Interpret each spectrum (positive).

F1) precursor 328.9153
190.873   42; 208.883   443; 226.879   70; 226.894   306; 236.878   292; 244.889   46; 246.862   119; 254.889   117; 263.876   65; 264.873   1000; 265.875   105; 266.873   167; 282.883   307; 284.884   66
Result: Likely inorganic or metal-containing ion. It comes off at 507 s.

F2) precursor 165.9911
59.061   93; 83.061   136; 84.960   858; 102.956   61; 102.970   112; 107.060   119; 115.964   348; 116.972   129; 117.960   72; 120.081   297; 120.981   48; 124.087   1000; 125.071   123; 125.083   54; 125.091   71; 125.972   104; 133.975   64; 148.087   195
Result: Likely inorganic or metal-containing ion. This scan alone may not settle the call. It comes off at 501 s.

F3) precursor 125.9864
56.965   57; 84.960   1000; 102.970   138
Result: Probably not a sample metabolite as such: calcium adduct ion, CaC3H4NO2+. It comes off at 507 s.

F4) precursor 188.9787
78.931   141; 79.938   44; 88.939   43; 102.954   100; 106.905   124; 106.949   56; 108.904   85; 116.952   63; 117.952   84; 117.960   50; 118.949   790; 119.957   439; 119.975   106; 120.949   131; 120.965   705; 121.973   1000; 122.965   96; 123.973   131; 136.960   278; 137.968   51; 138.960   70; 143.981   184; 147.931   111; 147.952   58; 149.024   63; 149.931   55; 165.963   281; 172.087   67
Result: Likely inorganic or metal-containing ion. It comes off at 502 s.

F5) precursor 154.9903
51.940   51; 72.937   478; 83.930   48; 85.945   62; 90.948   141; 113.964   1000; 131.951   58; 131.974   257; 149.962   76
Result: Likely inorganic or metal-containing ion. It comes off at 506 s.

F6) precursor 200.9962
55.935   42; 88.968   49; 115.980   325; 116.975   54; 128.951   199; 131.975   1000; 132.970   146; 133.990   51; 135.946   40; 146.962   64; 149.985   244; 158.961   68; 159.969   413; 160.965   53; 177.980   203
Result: Likely inorganic or metal-containing ion. It comes off at 505 s.

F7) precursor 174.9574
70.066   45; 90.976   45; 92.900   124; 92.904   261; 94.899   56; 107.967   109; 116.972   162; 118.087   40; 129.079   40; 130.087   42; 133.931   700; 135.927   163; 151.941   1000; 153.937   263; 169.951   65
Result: Likely inorganic or metal-containing ion. It comes off at 502 s.

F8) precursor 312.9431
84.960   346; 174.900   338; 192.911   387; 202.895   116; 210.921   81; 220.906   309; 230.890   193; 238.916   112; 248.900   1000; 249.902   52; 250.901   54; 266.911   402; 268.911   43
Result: Likely inorganic or metal-containing ion. It comes off at 509 s.

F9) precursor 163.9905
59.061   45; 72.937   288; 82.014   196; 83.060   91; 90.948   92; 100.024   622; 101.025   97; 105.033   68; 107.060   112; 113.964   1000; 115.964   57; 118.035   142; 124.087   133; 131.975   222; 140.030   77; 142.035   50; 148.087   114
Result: Probably not a sample metabolite as such: iron adduct ion, FeC5H6N3+. It comes off at 507 s.

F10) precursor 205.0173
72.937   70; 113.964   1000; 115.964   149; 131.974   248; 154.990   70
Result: Likely inorganic or metal-containing ion. It comes off at 506 s.

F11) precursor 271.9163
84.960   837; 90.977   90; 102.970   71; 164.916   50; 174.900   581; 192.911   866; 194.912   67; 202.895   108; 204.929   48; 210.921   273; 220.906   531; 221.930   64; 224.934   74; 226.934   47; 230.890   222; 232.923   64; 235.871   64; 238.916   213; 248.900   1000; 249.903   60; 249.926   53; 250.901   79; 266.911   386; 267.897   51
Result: Likely inorganic or metal-containing ion. It comes off at 507 s.

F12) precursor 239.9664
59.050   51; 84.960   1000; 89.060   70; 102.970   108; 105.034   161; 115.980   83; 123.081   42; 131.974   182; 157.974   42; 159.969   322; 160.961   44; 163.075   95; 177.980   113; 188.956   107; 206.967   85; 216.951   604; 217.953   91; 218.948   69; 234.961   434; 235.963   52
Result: Likely inorganic or metal-containing ion. It comes off at 509 s.

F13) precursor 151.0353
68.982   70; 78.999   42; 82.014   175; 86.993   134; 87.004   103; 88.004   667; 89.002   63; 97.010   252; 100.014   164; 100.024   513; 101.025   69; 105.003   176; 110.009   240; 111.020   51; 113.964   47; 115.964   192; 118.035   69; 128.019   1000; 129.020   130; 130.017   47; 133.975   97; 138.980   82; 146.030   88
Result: Probably not a sample metabolite as such: magnesium adduct ion, MgC5H7N2O2+. This scan alone may not settle the call. It comes off at 505 s.

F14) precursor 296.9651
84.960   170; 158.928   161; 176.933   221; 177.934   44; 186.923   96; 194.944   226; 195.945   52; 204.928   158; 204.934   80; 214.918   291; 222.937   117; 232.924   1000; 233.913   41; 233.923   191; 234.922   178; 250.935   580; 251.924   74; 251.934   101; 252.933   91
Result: Likely inorganic or metal-containing ion. It comes off at 508 s.

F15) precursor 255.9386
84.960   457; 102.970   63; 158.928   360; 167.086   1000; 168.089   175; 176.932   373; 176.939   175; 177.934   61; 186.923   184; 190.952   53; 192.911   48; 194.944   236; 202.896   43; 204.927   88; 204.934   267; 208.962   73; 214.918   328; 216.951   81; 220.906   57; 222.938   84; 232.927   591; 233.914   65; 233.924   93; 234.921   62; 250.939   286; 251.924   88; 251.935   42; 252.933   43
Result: Likely inorganic or metal-containing ion. It comes off at 508 s.

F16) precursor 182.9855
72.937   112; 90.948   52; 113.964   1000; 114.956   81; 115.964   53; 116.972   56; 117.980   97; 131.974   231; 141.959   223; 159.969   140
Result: Likely inorganic or metal-containing ion. It comes off at 504 s.

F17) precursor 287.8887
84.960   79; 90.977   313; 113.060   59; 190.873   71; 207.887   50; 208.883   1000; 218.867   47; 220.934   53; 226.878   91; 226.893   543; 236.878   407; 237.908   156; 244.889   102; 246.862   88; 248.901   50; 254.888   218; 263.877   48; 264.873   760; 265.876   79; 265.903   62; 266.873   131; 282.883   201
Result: Likely inorganic or metal-containing ion. It comes off at 507 s.

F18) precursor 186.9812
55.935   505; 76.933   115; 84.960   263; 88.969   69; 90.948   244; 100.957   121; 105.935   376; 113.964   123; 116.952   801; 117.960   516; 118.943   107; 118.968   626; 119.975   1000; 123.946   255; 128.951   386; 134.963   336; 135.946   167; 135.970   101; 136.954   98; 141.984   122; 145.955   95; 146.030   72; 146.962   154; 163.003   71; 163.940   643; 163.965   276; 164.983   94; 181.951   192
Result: Likely inorganic or metal-containing ion. It comes off at 510 s.

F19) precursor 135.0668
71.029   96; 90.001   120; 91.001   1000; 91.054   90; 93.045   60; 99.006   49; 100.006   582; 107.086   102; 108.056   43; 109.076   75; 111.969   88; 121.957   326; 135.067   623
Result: Ion formula C6H7N4+; adduct and structure open. This scan alone may not settle the call. Some main peaks are unassigned, so the spectrum may be mixed. It comes off at 502 s.
